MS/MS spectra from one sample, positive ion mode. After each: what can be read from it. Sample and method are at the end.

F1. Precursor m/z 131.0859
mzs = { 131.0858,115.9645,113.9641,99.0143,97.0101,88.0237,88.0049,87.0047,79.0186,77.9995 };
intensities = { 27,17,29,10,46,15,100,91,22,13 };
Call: The ion is C10H11+. Possibly formed in the source. Some main peaks are unassigned, so the spectrum may be mixed. Observed at 635 s.

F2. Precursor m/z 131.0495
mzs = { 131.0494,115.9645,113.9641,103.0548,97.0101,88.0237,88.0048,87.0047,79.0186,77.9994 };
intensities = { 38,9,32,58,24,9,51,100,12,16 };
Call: The ion is C9H7O+. Some main peaks are unassigned, so the spectrum may be mixed. Observed at 639 s.

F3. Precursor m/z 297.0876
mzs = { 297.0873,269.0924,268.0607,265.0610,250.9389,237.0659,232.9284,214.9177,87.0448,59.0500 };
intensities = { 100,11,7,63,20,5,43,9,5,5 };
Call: Ion C16H13N2O4+, likely [M+H]+ of C16H12N2O4; structure open. Observed at 747 s.
Peaks: 87.0448 C4H7O2+; 237.0659 C14H9N2O2+; 265.0610 C15H9N2O3+; 268.0607 C15H10NO4+; 269.0924 C15H13N2O3+; 297.0873 precursor
Chance of each structure for C16H12N2O4 [M+H]+: 3,3'-Dimethoxybenzidine-4,4'-diisocyanate, COc1cc(-c2ccc(N=C=O)c(OC)c2)ccc1N=C=O, p=0.44; Phencomycin methyl ester, COC(=O)c1cccc2nc3c(C(=O)OC)cccc3nc12, p=0.03; not listed, p=0.53

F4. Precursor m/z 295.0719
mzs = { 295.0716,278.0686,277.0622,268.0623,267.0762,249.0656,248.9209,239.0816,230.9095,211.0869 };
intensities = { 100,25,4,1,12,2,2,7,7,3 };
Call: Ion C16H11N2O4+, likely [M+H]+ of C16H10N2O4; structure open. Observed at 482 s.
Peaks: 211.0869 C13H11N2O+; 239.0816 C14H11N2O2+; 249.0656 C15H9N2O2+; 267.0762 C15H11N2O3+; 277.0622 C16H9N2O3+; 278.0686 C16H10N2O3+•; 295.0716 precursor
Chance of each structure for C16H10N2O4 [M+H]+: 2-(5,6-dihydroxy-1H-indol-2-yl)-1H-indole-5,6-dione, O=C1C=c2cc(-c3cc4cc(O)c(O)cc4[nH]3)[nH]c2=CC1=O, p=0.17; 2-(5,6-dihydroxy-1H-indol-4-yl)-1H-indole-5,6-dione, O=C1C=c2cc(-c3c(O)c(O)cc4[nH]ccc34)[nH]c2=CC1=O, p=0.05; 2-(2,5-dihydroxy-1H-indol-3-yl)-5-hydroxyindol-3-one, O=C1C(c2c(O)[nH]c3ccc(O)cc23)=Nc2ccc(O)cc21, p=0.05; O=C1C(=C2Nc3ccc(O)cc3C2=O)Nc2ccc(O)cc21 (in silico), p=0.04; not listed, p=0.69

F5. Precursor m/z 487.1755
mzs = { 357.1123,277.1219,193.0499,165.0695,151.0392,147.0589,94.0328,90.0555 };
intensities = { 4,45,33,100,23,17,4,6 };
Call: Ranked ion formulas (unconfirmed): C21H31N2O9S+ 0.73. Assuming C21H31N2O9S+: peaks explained: 193.0499 C10H9O4+, 151.0392 C8H7O3+, 147.0589 C5H11N2OS+, 90.0555 C3H8NO2+. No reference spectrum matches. Observed at 536 s.

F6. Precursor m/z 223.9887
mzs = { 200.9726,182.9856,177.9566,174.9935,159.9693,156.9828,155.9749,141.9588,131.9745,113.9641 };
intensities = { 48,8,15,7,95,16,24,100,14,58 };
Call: Likely inorganic or metal-containing ion. Observed at 501 s.

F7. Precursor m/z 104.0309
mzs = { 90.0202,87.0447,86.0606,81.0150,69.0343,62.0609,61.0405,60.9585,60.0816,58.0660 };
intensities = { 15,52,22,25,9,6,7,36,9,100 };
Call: Formula: undetermined. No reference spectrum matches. Observed at 619 s.

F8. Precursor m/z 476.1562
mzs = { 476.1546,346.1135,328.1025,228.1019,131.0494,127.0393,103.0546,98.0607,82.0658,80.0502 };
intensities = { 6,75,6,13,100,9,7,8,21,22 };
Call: Ranked ion formulas (unconfirmed): C23H26NO10+ 0.89. Assuming C23H26NO10+: fragment formulas: 346.1135 C14H20NO9+, 328.1025 C14H18NO8+, 228.1019 C14H14NO2+, 131.0494 C9H7O+, 127.0393 C6H7O3+, 103.0546 C8H7+. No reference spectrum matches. Observed at 740 s.

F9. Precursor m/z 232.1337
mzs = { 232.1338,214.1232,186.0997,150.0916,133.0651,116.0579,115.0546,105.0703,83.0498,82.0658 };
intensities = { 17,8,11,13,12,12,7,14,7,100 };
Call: Ion C14H18NO2+, likely [M+H]+ of C14H17NO2; structure open. Observed at 708 s.
Peaks: 82.0658 C5H8N+; 83.0498 C5H7O+; 105.0703 C8H9+; 115.0546 C9H7+; 133.0651 C9H9O+; 150.0916 C9H12NO+; 214.1232 C14H16NO+; 232.1338 precursor

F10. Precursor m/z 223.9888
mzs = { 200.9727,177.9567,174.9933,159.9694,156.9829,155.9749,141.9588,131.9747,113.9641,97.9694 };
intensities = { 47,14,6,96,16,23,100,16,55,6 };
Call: Likely inorganic or metal-containing ion. Observed at 414 s.

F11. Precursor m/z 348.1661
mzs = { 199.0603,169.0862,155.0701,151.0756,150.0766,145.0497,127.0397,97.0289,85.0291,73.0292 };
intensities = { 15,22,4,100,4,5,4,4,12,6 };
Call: Likely COc1cc(CCO)ccc1OC1OC(CO)C(O)C(O)C1O or a close isomer (C15H22O8, [M+NH4]+). Likely class: Organooxygen compounds. Observed at 325 s.
Peaks: 73.0292 C3H5O2+; 85.0291 C4H5O2+; 145.0497 C6H9O4+; 151.0756 C9H11O2+; 169.0862 C9H13O3+; 199.0603 C9H11O5+
Chance of each structure for C15H22O8 [M+NH4]+: COc1cc(CCO)ccc1OC1OC(CO)C(O)C(O)C1O, p=0.11; COc1cc(CCOC2OC(CO)C(O)C(O)C2O)ccc1O, p=0.08; COc1ccc(CCO)cc1OC1OC(CO)C(O)C(O)C1O (in silico), p=0.03; not listed, p=0.78

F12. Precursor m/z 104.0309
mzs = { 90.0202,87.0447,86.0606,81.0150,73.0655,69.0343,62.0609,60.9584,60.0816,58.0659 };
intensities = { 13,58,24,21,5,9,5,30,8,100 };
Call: Formula: undetermined. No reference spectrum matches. Observed at 743 s.

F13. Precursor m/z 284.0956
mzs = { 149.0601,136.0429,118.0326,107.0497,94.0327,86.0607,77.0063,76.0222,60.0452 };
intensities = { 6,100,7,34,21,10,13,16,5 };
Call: Ion C13H18NO4S+, likely [M+H]+ of C13H17NO4S; structure open. Observed at 363 s.
Peaks: 60.0452 C2H6NO+; 76.0222 C2H6NS+; 77.0063 C2H5OS+; 86.0607 C4H8NO+; 94.0327 C2H8NOS+; 107.0497 C7H7O+; 118.0326 C4H8NOS+; 136.0429 C4H10NO2S+; 149.0601 C9H9O2+

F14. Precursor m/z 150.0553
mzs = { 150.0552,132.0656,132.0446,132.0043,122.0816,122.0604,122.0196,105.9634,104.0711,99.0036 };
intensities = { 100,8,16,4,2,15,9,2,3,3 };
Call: The ion is C8H8NO2+. Observed at 360 s.

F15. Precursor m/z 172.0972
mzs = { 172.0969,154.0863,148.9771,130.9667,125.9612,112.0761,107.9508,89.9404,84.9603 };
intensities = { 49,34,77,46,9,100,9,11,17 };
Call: Ion formula probably C8H14NO3+. The call may need more than this one scan. Observed at 330 s.

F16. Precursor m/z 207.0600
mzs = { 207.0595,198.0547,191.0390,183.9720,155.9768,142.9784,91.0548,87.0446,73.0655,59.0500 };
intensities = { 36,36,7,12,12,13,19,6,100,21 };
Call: Small ions: 91.0548 C7H7+. Commonly read as 91.0548 (benzyl or tropylium), though other structures fit. Formula: undetermined. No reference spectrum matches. Observed at 636 s.

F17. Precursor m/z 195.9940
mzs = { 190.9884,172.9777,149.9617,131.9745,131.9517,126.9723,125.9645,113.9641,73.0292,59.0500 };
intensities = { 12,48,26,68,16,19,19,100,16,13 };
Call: Likely inorganic or metal-containing ion. Observed at 312 s.

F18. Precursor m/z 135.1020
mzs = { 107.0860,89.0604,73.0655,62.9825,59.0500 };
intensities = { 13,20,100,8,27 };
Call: Tentatively 2-(2-Ethoxyethoxy)ethanol, CCOCCOCCO or a related isomer (C6H14O3, [M+H]+). Likely class: Organooxygen compounds. Observed at 457 s.
Peaks: 59.0500 C3H7O+; 73.0655 C4H9O+; 89.0604 C4H9O2+
Chance of each structure for C6H14O3 [M+H]+: 2-(2-Ethoxyethoxy)ethanol, CCOCCOCCO, p=0.47; not listed, p=0.53

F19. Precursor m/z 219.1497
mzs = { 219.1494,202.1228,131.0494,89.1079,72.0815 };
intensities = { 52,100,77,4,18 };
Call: Tentatively Cinnamoyl putrescin, NCCCCNC(=O)C=Cc1ccccc1 (C13H18N2O, [M+H]+). Likely class: Cinnamic acids and derivatives. Observed at 468 s.
Peaks: 72.0815 C4H10N+; 131.0494 C9H7O+; 202.1228 C13H16NO+; 219.1494 precursor
Chance of each structure for C13H18N2O [M+H]+: Cinnamoyl putrescin, NCCCCNC(=O)C=Cc1ccccc1, p=0.67; not listed, p=0.33

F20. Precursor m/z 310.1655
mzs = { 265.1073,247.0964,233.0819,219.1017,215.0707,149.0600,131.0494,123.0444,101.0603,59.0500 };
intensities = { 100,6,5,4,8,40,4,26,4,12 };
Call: Ion formula probably C16H24NO5+. Observed at 725 s.
Peaks: 59.0500 C3H7O+; 123.0444 C7H7O2+; 149.0600 C9H9O2+; 215.0707 C13H11O3+; 219.1017 C13H15O3+; 233.0819 C13H13O4+; 247.0964 C14H15O4+; 265.1073 C14H17O5+

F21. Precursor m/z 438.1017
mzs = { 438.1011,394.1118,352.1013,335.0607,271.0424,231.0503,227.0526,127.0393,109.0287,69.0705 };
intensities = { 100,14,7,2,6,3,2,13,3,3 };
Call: Ion C17H21NNaO11+, likely [M+Na]+ of C17H21NO11; structure open. Likely class: Organooxygen compounds. Another ion of the same compound would help confirm this. Observed at 602 s.
Peaks: 69.0705 C5H9+; 109.0287 C6H5O2+; 127.0393 C6H7O3+; 227.0526 C8H12NaO6+; 231.0503 C9H11O7+; 271.0424 C9H12NaO8+; 335.0607 C12H15O11+; 352.1013 C14H19NNaO8+; 394.1118 C16H21NNaO9+; 438.1011 precursor

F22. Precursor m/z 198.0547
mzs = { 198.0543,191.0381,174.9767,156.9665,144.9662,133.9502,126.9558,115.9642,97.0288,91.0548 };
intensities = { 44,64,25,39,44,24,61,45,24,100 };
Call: Small ions: 97.0288 C5H5O2+, 91.0548 C7H7+. Commonly read as 91.0548 (benzyl or tropylium), though other structures fit. Formula: undetermined. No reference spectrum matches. Observed at 636 s.

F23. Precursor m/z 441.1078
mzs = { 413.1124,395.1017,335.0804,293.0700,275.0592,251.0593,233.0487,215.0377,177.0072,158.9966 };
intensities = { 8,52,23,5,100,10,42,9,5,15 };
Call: Likely metal adduct ion. Observed at 634 s.

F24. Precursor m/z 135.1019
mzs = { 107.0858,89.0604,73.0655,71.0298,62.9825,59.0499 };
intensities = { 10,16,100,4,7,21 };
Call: Tentatively 2-(2-Ethoxyethoxy)ethanol, CCOCCOCCO or a related isomer (C6H14O3, [M+H]+). Observed at 519 s.
Peaks: 59.0499 C3H7O+; 73.0655 C4H9O+; 89.0604 C4H9O2+
Chance of each structure for C6H14O3 [M+H]+: 2-(2-Ethoxyethoxy)ethanol, CCOCCOCCO, p=0.47; not listed, p=0.53

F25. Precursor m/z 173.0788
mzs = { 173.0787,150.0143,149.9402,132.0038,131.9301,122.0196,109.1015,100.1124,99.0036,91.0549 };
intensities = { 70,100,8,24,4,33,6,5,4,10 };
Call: The ion is C6H14NaO4+. Another ion of the same compound would help confirm this. Some main peaks are unassigned, so the spectrum may be mixed. Observed at 675 s.

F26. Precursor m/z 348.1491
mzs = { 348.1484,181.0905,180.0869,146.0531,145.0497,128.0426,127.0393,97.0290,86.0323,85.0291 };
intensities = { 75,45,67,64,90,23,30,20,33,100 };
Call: Ion C14H23N2O8+, likely [M+NH4]+ of C14H19NO8; structure open. Likely class: Organooxygen compounds. What was isolated is the M+1 isotope of that ion. Observed at 386 s.

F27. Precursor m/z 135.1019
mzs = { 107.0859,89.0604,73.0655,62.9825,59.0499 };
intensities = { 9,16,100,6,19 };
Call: Tentatively 2-(2-Ethoxyethoxy)ethanol, CCOCCOCCO or a related isomer (C6H14O3, [M+H]+). Observed at 676 s.
Peaks: 59.0499 C3H7O+; 73.0655 C4H9O+; 89.0604 C4H9O2+
Chance of each structure for C6H14O3 [M+H]+: 2-(2-Ethoxyethoxy)ethanol, CCOCCOCCO, p=0.47; not listed, p=0.53

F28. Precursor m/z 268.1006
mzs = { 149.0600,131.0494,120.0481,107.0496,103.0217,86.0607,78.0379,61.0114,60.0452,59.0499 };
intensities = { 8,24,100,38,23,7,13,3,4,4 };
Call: Ion formula probably C13H18NO3S+. Observed at 709 s.
Peaks: 60.0452 C2H6NO+; 78.0379 C2H8NS+; 86.0607 C4H8NO+; 103.0217 C4H7OS+; 107.0496 C7H7O+; 120.0481 C4H10NOS+; 131.0494 C9H7O+; 149.0600 C9H9O2+

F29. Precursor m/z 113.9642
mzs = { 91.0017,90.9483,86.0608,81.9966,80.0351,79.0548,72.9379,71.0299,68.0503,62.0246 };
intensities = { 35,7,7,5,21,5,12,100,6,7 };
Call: Formula: undetermined. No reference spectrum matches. Observed at 597 s.

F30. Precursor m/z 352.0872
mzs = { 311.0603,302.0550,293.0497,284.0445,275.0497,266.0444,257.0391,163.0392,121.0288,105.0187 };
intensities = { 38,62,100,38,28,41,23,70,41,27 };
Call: Small ions: 105.0187 C3H5O4+. Formula: undetermined. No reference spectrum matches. Observed at 431 s.

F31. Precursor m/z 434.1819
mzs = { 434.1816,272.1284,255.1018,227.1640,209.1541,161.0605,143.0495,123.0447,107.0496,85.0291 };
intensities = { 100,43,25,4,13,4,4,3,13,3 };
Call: Tentatively OCC1OC(Oc2ccc(CC3NCCc4cc(O)c(O)cc43)cc2)C(O)C(O)C1O or a related isomer (C22H27NO8, [M+H]+). Observed at 447 s.
Peaks: 85.0291 C4H5O2+; 107.0496 C7H7O+; 123.0447 C7H7O2+; 143.0495 C10H7O+; 161.0605 C10H9O2+; 209.1541 C13H21O2+; 227.1640 C13H23O3+; 255.1018 C16H15O3+; 272.1284 C16H18NO3+; 434.1816 precursor
Chance of each structure for C22H27NO8 [M+H]+: OCC1OC(Oc2ccc(CC3NCCc4cc(O)c(O)cc43)cc2)C(O)C(O)C1O, p=0.51; not listed, p=0.49

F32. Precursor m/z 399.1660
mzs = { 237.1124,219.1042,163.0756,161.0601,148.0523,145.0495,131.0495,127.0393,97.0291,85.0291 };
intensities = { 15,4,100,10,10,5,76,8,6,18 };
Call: Tentatively COc1cc(C=CCO)ccc1OC(CO)COC1OC(CO)C(O)C(O)C1O or a related isomer (C19H28O10, [M+H-H2O]+). Observed at 398 s.
Peaks: 85.0291 C4H5O2+; 97.0291 C5H5O2+; 127.0393 C6H7O3+; 131.0495 C9H7O+; 145.0495 C6H9O4+; 148.0523 C9H8O2+•; 161.0601 C10H9O2+; 163.0756 C10H11O2+; 237.1124 C13H17O4+
Chance of each structure for C19H28O10 [M+H-H2O]+: COc1cc(C=CCO)ccc1OC(CO)COC1OC(CO)C(O)C(O)C1O, p=0.14; COc1cc(C=CCOC(CO)COC2OC(CO)C(O)C(O)C2O)ccc1O, p=0.04; not listed, p=0.82

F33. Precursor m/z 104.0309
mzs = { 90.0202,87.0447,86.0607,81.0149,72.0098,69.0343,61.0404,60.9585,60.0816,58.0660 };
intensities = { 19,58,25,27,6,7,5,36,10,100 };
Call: Formula: undetermined. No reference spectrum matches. Observed at 523 s.

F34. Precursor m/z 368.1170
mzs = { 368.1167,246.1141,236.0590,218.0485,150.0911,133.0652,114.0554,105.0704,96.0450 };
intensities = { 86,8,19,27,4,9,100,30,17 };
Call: Ion formula probably C17H22NO6S+. Another ion of the same compound would help confirm this. Observed at 716 s.
Peaks: 96.0450 C5H6NO+; 105.0704 C8H9+; 114.0554 C5H8NO2+; 133.0652 C9H9O+; 218.0485 C8H12NO4S+; 236.0590 C8H14NO5S+; 368.1167 precursor

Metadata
Species: Piper methysticum
Mass spectrometer: Q Exactive
Study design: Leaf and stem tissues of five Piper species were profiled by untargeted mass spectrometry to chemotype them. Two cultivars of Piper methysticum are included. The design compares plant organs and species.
Material: stem
Strain: Honokane
Study: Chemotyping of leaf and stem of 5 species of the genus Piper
